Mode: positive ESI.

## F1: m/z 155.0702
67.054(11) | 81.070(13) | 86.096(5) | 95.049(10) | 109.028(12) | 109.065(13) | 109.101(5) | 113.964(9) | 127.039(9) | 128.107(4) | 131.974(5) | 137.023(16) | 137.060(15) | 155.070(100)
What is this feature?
Neutral losses: H2O to 137.060, CH2O2 to 109.065, C2H6O to 109.028, C2H2O3 to 81.070. By mass alone: 137.060 C8H9O2+, 127.039 C6H7O3+, 109.065 C7H9O+, 109.028 C6H5O2+, 95.049 C6H7O+, 81.070 C6H9+, 67.054 C5H7+. No formula scored well. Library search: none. Elutes at 2.3 min.

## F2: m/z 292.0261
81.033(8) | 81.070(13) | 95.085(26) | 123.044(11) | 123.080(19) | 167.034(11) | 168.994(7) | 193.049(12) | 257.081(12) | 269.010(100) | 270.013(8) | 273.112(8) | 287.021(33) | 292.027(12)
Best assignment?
Probably not a sample metabolite as such: calcium adduct ion, CaC9H15NO5Cl+. Elutes at 2.4 min.

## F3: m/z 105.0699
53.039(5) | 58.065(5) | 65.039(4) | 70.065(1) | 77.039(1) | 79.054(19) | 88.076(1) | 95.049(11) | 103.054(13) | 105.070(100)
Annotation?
Composition C8H9+; not identified further. Elutes at 2.7 min.

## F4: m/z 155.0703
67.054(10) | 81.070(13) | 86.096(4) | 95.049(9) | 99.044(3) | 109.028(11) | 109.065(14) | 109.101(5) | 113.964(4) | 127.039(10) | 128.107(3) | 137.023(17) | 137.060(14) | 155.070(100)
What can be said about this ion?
Neutral losses: H2O to 137.060, CH2O2 to 109.065, C2H6O to 109.028, C2H2O3 to 81.070. By mass alone: 137.060 C8H9O2+, 127.039 C6H7O3+, 109.065 C7H9O+, 109.028 C6H5O2+, 99.044 C5H7O2+, 95.049 C6H7O+, 81.070 C6H9+, 67.054 C5H7+. No formula scored well. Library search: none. Elutes at 2.5 min.

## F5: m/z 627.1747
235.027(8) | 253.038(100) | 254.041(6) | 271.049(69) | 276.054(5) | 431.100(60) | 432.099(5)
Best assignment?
Ranked ion formulas (unconfirmed): C29H31N4O10S+, score 0.09. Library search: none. Elutes at 2.4 min.

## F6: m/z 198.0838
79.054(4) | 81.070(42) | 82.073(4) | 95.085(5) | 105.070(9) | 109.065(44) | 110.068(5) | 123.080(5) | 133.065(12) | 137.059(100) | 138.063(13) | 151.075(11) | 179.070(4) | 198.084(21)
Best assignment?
C10H13O4+; most likely C10H12O4 as [M+H]+. No structure assigned. The selected precursor is its M+1 isotope peak. Elutes at 2.6 min.

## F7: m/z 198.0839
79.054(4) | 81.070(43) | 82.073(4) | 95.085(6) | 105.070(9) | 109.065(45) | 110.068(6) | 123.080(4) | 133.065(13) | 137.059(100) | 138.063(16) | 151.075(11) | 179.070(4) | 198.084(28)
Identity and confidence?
C10H13O4+; most likely C10H12O4 as [M+H]+. No structure assigned. The selected precursor is its M+1 isotope peak. Elutes at 2.4 min.

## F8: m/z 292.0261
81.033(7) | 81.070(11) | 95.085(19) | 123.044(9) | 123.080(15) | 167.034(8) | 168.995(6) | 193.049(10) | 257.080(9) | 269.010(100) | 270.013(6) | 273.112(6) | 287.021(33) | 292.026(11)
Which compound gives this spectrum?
Probably not a sample metabolite as such: calcium adduct ion, CaC9H15NO5Cl+. Elutes at 2.3 min.

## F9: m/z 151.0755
67.054(6) = C5H7+ (loss of C4H4O2) | 79.054(10) = C6H7+ (loss of C3H4O2) | 81.070(12) = C6H9+ (loss of C3H2O2) | 91.054(7) = C7H7+ (loss of C2H4O2) | 95.049(18) = C6H7O+ (loss of C3H4O) | 95.085(22) = C7H11+ (loss of C2O2) | 105.070(53) = C8H9+ (loss of CH2O2) | 107.085(5) = C8H11+ (loss of CO2) | 109.065(24) = C7H9O+ (loss of C2H2O) | 110.060(100) | 123.044(9) = C7H7O2+ (loss of C2H4) | 123.080(24) = C8H11O+ (loss of CO) | 133.065(25) = C9H9O+ (loss of H2O) | 151.075(69) = precursor
Annotation?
Composition C9H11O2+; not identified further. Elutes at 2.4 min.

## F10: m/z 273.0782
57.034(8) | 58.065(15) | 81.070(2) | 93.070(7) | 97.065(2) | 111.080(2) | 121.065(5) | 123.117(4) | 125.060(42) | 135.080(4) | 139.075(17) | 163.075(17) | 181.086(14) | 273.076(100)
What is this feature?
By mass alone: 139.075 C8H11O2+, 135.080 C9H11O+, 125.060 C7H9O2+, 121.065 C8H9O+, 111.080 C7H11O+, 97.065 C6H9O+, 93.070 C7H9+, 81.070 C6H9+, 58.065 C3H8N+, 57.034 C3H5O+. Ranked ion formulas (unconfirmed): C14H14N2O2P+, score 0.52. If right, neutral C14H13N2O2P, [M+H]+. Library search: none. Elutes at 2.5 min.

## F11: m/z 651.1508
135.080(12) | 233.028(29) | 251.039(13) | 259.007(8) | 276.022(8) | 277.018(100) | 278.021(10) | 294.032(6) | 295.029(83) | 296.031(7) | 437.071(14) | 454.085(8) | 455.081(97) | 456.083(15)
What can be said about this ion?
By mass alone: 135.080 C9H11O+. Ranked ion formulas (unconfirmed): C24H31N2O19+, score 0.41. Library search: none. Elutes at 2.3 min.

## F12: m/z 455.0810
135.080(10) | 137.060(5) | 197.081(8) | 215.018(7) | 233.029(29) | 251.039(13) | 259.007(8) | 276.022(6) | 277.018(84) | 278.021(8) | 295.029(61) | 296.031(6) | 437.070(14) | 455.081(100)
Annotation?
Neutral losses: H2O to 437.070. By mass alone: 137.060 C8H9O2+, 135.080 C9H11O+. No formula scored well. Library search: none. Elutes at 2.3 min.

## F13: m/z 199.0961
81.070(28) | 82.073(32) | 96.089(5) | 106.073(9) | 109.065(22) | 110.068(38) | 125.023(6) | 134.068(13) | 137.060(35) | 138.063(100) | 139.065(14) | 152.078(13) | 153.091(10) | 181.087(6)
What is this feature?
C10H15O4+; most likely C10H14O4 as [M+H]+. No structure assigned. Elutes at 2.4 min.

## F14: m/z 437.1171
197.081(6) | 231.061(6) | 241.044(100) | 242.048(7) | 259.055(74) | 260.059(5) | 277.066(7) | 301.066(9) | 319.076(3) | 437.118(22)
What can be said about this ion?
No formula scored well. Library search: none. Elutes at 2.4 min.

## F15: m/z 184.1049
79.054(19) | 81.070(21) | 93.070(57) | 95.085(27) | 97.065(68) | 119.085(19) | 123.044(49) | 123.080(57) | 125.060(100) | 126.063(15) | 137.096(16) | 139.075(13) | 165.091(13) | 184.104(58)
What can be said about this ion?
C10H15O3+; most likely C10H14O3 as [M+H]+. No structure assigned. The selected precursor is its M+1 isotope peak. Elutes at 2.3 min.

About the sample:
Sample origin: Alternaria
Acquired on: Q Exactive
Study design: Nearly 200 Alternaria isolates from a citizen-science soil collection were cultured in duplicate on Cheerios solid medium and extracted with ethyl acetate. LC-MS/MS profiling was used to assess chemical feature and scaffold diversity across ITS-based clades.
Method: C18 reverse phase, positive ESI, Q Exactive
Extract: ethyl acetate
Material: fungal culture extract
Time: 3 weeks
Dataset: Chemical and Genetic Fungal Diversity
Tags: LCMS, ALTERNARIA
